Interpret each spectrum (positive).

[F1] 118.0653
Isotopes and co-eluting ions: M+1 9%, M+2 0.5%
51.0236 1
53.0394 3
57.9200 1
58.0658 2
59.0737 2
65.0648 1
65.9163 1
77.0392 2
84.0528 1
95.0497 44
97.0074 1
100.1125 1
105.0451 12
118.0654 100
Tentative composition C8H8N+. Retention 4.9 min. CE 35.

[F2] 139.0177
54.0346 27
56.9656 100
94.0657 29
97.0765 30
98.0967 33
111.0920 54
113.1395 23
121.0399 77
No confident formula. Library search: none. Retention 5.2 min. CE 35.

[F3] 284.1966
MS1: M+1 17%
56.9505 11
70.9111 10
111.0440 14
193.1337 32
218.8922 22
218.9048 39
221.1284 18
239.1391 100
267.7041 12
Tentative composition C14H26N3O3+. (p = 0.86). Retention 5.0 min. CE 35.
Fragment ions: 239.1391 = C12H19N2O3+ loss of C2H7N; 221.1284 = C12H17N2O2+ loss of C2H9NO; 193.1337 = C11H17N2O+ loss of C3H9NO2; 111.0440 = C6H7O2+

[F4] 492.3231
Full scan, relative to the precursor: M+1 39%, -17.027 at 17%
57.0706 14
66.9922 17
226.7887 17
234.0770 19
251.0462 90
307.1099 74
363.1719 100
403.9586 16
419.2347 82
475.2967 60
Ion C28H47NO4P+, likely [M+NH4]+ of C28H43O4P; structure open. Retention 5.2 min. CE 35.

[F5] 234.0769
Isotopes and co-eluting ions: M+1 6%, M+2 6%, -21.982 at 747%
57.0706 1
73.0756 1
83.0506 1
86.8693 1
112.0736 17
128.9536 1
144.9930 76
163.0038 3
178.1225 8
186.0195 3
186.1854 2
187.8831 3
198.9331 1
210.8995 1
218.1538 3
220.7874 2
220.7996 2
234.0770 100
Tentatively C[N+](C)(CCO)CCCS(=O)(=O)[O-] (C7H17NO4S, [M+Na]+). Class: Organic sulfonic acids and derivatives. (p = 0.54). Retention 5.0 min. CE 35.
Ranked candidates for C7H17NO4S [M+Na]+: C[N+](C)(CCO)CCCS(=O)(=O)[O-] (0.54); not listed (0.46)
Fragment ions: 234.0770 = C7H17NNaO4S+ precursor; 144.9930 = C3H6NaO3S+ loss of C4H11NO; 112.0736 = C4H11NNaO+

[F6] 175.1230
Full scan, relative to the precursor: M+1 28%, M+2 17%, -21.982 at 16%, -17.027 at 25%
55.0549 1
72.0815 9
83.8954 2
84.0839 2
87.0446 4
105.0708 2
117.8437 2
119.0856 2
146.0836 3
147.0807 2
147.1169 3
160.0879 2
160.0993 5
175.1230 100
Tentative composition C11H15N2+. (p = 0.84). Retention 5.2 min. CE 35.
Ranked candidates for C11H14N2 [M+H]+: 5,6-dimethyl-4,6-dihydro-1H-cyclohepta[b]pyrazine, CC1=C2NC=CNC2=CC=CC1C (0.05); 2,5-diethyl-3aH-pyrrolo[3,2-b]pyridine, CCC1=CC2N=C(CC)C=CC2=N1 (0.04); 3-ethyl-1-methylindol-7-amine, CCc1cn(C)c2c(N)cccc12 (0.03); not listed (0.88)
Fragment ions: 175.1230 = C11H15N2+ precursor; 160.0993 = C10H12N2+•; 146.0836 = C9H10N2+•; 119.0856 = C9H11+ loss of C2H4N2; 105.0708 = C8H9+ loss of C3H6N2; 72.0815 = C4H10N+; 55.0549 = C4H7+

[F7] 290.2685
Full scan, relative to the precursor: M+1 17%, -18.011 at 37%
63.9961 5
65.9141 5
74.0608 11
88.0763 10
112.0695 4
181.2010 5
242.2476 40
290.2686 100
Ion C16H36NO3+, likely [M+H]+ of C16H35NO3; structure open. Class: Organonitrogen compounds. (p = 0.70). Retention 5.0 min. CE 35.
Ranked candidates for C16H35NO3 [M+H]+: N,N-bis(2-hydroxyethyl)dodecan-1-amine oxide, CCCCCCCCCCCC[N+]([O-])(CCO)CCO (0.40); not listed (0.60)
Fragment ions: 290.2686 = C16H36NO3+ precursor; 242.2476 = C15H32NO+ loss of CH4O2; 88.0763 = C4H10NO+; 74.0608 = C3H8NO+

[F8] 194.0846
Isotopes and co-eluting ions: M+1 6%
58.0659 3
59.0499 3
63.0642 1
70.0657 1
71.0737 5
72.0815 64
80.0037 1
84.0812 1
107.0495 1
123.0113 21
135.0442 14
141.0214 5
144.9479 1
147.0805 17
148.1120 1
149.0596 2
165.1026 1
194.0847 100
Tentative composition C7H16NO3S+. (p = 0.77). Retention 5.0 min. CE 35.
Fragment ions: 194.0847 = C7H16NO3S+ precursor; 123.0113 = C3H7O3S+ loss of C4H9N; 72.0815 = C4H10N+; 59.0499 = C3H7O+; 58.0659 = C3H8N+

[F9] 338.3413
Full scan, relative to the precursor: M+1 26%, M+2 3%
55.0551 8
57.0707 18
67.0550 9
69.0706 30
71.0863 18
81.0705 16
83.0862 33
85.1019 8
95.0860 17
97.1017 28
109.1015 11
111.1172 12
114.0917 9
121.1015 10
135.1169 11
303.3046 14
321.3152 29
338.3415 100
Likely the lipid FA 22:1 amide (C22H43NO, [M+H]+). (p = 0.85). Retention 5.1 min. CE 35.
Fragment ions: 338.3415 = C22H44NO+ precursor; 321.3152 = C22H41O+ loss of NH3; 303.3046 = C22H39+ loss of H2O + NH3; 135.1169 = C10H15+; 121.1015 = C9H13+; 114.0917 = C6H12NO+; 111.1172 = C8H15+; 109.1015 = C8H13+; 97.1017 = C7H13+; 95.0860 = C7H11+; 85.1019 = C6H13+; 83.0862 = C6H11+; 81.0705 = C6H9+; 71.0863 = C5H11+; 69.0706 = C5H9+; 67.0550 = C5H7+; 57.0707 = C4H9+; 55.0551 = C4H7+

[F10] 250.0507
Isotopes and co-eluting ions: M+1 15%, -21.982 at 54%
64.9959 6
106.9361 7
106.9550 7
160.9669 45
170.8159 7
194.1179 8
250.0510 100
Reads as inorganic or metal-containing ion. (p = 0.65). Retention 5.1 min. CE 35.

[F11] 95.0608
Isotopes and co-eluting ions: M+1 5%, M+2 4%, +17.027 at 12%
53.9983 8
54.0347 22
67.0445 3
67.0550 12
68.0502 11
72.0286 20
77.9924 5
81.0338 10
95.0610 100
Neutral losses: HCN to 68.0502. No confident formula. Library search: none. Retention 5.2 min. CE 35.

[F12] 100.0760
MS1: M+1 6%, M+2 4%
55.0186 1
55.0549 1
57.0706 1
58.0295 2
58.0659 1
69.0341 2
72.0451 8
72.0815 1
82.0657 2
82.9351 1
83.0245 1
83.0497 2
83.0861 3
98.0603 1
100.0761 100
Ion C5H10NO+, likely [M+H]+ of C5H9NO; structure open. (p = 0.88). Retention 5.3 min. CE 35.
Ranked candidates for C5H9NO [M+H]+: Butyl isocyanate, CCCCN=C=O (0.17); 4-ethylazetidin-2-one, CCC1CC(=O)N1 (0.07); not listed (0.76)
Fragment ions: 100.0761 = C5H10NO+ precursor; 83.0497 = C5H7O+ loss of NH3; 82.0657 = C5H8N+ loss of H2O; 72.0815 = C4H10N+ loss of CO; 72.0451 = C3H6NO+ loss of C2H4; 69.0341 = C4H5O+ loss of CH5N; 58.0659 = C3H8N+ loss of C2H2O; 58.0295 = C2H4NO+ loss of C3H6; 57.0706 = C4H9+ loss of HNCO; 55.0549 = C4H7+ loss of CH3NO; 55.0186 = C3H3O+ loss of C2H7N

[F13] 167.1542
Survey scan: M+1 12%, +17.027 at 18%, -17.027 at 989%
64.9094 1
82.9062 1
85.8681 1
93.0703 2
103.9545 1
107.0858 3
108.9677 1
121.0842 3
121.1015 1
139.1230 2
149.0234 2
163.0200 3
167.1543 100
The ion is C10H19N2+. This scan alone may not settle the call. Retention 5.1 min. CE 35.

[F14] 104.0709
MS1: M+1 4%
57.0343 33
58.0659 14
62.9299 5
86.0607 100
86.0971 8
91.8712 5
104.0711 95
[M+H]+ of C4H9NO2, probably 3-aminoisobutanoic acid, CC(CN)C(=O)O. (p = 0.80). Retention 5.2 min. CE 35.
Ranked candidates for C4H9NO2 [M+H]+: 3-aminoisobutanoic acid, CC(CN)C(=O)O (0.80); not listed (0.20)
Fragment ions: 104.0711 = C4H10NO2+ precursor; 86.0607 = C4H8NO+ loss of H2O; 58.0659 = C3H8N+ loss of CH2O2; 57.0343 = C3H5O+ loss of CH5NO

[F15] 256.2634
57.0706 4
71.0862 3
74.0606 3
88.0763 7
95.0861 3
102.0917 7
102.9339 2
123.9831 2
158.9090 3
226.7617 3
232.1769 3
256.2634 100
Tentatively Palmitamide, CCCCCCCCCCCCCCCC(N)=O or a related isomer (C16H33NO, [M+H]+). (p = 0.52) The spectrum may be mixed. Retention 5.2 min. CE 35.
Ranked candidates for C16H33NO [M+H]+: Palmitamide, CCCCCCCCCCCCCCCC(N)=O (0.52); N-undecylpentanamide, CCCCCCCCCCCNC(=O)CCCC (0.04); not listed (0.44)
Fragment ions: 256.2634 = C16H34NO+ precursor; 102.0917 = C5H12NO+; 95.0861 = C7H11+; 88.0763 = C4H10NO+; 74.0606 = C3H8NO+; 71.0862 = C5H11+; 57.0706 = C4H9+

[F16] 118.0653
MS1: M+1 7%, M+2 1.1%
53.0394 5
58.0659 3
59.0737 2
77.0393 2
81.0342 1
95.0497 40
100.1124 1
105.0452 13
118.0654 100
Tentative composition C8H8N+. Retention 5.3 min. CE 35.

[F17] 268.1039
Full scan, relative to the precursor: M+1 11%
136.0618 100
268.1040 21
The ion is C10H14N5O4+. This scan alone may not settle the call. (p = 0.97). Retention 5.2 min. CE 35.
Ranked candidates for C10H13N5O4 [M+H]+: 2-(hydroxymethyl)-5-(2-imino-1H-purin-9-yl)oxolane-3,4-diol, N=c1nc2c(c[nH]1)ncn2C1OC(CO)C(O)C1O (0.29); 2-(6-aminopurin-9-yl)-5-methoxyoxolane-3,4-diol, COC1OC(n2cnc3c(N)ncnc32)C(O)C1O (0.09); Adenosine, Nc1ncnc2c1ncn2C1OC(CO)C(O)C1O (0.08); 2-(hydroxymethyl)-5-(6-imino-7H-purin-1-yl)oxolane-3,4-diol, N=c1c2[nH]cnc2ncn1C1OC(CO)C(O)C1O (0.03); not listed (0.51)
Fragment ions: 268.1040 = C10H14N5O4+ precursor; 136.0618 = C5H6N5+

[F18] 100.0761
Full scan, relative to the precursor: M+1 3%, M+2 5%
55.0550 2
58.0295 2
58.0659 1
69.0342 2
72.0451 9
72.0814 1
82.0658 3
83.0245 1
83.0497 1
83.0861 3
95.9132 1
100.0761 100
Ion C5H10NO+, likely [M+H]+ of C5H9NO; structure open. (p = 0.88). Retention 5.1 min. CE 35.
Ranked candidates for C5H9NO [M+H]+: Butyl isocyanate, CCCCN=C=O (0.17); 4-ethylazetidin-2-one, CCC1CC(=O)N1 (0.07); not listed (0.76)
Fragment ions: 100.0761 = C5H10NO+ precursor; 83.0497 = C5H7O+ loss of NH3; 82.0658 = C5H8N+ loss of H2O; 72.0814 = C4H10N+ loss of CO; 72.0451 = C3H6NO+ loss of C2H4; 69.0342 = C4H5O+ loss of CH5N; 58.0659 = C3H8N+ loss of C2H2O; 58.0295 = C2H4NO+ loss of C3H6; 55.0550 = C4H7+ loss of CH3NO

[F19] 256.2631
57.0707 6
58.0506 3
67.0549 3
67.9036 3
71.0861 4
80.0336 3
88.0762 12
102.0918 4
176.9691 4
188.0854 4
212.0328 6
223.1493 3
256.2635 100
Tentatively 4-Dodecylmorpholine, CCCCCCCCCCCCN1CCOCC1 or a related isomer (C16H33NO, [M+H]+). (p = 0.51) The spectrum may be mixed. Retention 5.0 min. CE 35.
Ranked candidates for C16H33NO [M+H]+: 4-Dodecylmorpholine, CCCCCCCCCCCCN1CCOCC1 (0.36); not listed (0.64)
Fragment ions: 256.2635 = C16H34NO+ precursor; 102.0918 = C5H12NO+; 88.0762 = C4H10NO+; 71.0861 = C5H11+; 67.0549 = C5H7+; 57.0707 = C4H9+

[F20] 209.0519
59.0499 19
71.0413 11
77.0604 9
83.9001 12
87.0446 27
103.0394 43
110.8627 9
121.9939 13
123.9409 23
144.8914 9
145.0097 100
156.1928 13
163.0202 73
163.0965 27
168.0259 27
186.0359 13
By mass alone: 103.0394 C4H7O3+, 87.0446 C4H7O2+. No confident formula. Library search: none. The spectrum may be mixed. Retention 5.1 min. CE 35.

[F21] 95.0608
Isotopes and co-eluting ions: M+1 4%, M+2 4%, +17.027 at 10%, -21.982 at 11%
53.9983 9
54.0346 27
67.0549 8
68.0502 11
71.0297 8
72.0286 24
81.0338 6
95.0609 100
Neutral losses: HCN to 68.0502. By mass alone: 67.0549 C5H7+. No confident formula. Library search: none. Retention 5.0 min. CE 35.

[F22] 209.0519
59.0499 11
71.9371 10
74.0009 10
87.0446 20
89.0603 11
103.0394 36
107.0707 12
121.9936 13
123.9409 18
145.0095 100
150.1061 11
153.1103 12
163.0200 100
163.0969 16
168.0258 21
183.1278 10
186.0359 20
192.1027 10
By mass alone: 103.0394 C4H7O3+, 89.0603 C4H9O2+, 87.0446 C4H7O2+. No confident formula. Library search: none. The spectrum may be mixed. Retention 5.3 min. CE 35.

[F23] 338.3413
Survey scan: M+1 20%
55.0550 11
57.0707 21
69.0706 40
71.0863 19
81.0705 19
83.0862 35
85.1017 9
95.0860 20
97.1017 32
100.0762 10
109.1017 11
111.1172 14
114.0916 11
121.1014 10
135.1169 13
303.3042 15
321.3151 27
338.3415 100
Ion C22H44NO+, likely [M+H]+ of C22H43NO; structure open. (p = 0.94). Retention 5.3 min. CE 35.
Fragment ions: 338.3415 = C22H44NO+ precursor; 135.1169 = C10H15+; 121.1014 = C9H13+; 114.0916 = C6H12NO+; 111.1172 = C8H15+; 109.1017 = C8H13+; 100.0762 = C5H10NO+; 97.1017 = C7H13+; 95.0860 = C7H11+; 85.1017 = C6H13+; 83.0862 = C6H11+; 81.0705 = C6H9+; 71.0863 = C5H11+; 69.0706 = C5H9+; 57.0707 = C4H9+; 55.0550 = C4H7+

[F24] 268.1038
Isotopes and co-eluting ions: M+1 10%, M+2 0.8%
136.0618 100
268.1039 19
The ion is C10H14N5O4+. This scan alone may not settle the call. (p = 0.91). Retention 5.0 min. CE 35.
Ranked candidates for C10H13N5O4 [M+H]+: 2-(hydroxymethyl)-5-(2-imino-1H-purin-9-yl)oxolane-3,4-diol, N=c1nc2c(c[nH]1)ncn2C1OC(CO)C(O)C1O (0.11); Adenosine, Nc1ncnc2c1ncn2C1OC(CO)C(O)C1O (0.06); 2-(6-aminopurin-9-yl)-5-methoxyoxolane-3,4-diol, COC1OC(n2cnc3c(N)ncnc32)C(O)C1O (0.06); Nc1nncc2c1ncn2C1OC(CO)C(O)C1O (0.03); not listed (0.74)
Fragment ions: 268.1039 = C10H14N5O4+ precursor; 136.0618 = C5H6N5+

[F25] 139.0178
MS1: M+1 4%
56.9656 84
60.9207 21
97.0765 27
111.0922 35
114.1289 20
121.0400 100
No confident formula. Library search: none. Retention 5.0 min. CE 35.

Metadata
MS platform: Q Exactive
Run details: method: HILIC positive mode DDA; dose: 90 nM; material: marine particulate matter on filter; latitude and longitude as deposited: 48.15 N, 123.01 W; setting: Puget Sound seawater, 8 m depth, summer; treatment: 13C7,15N-labelled homarine; time: 0 hours
Project: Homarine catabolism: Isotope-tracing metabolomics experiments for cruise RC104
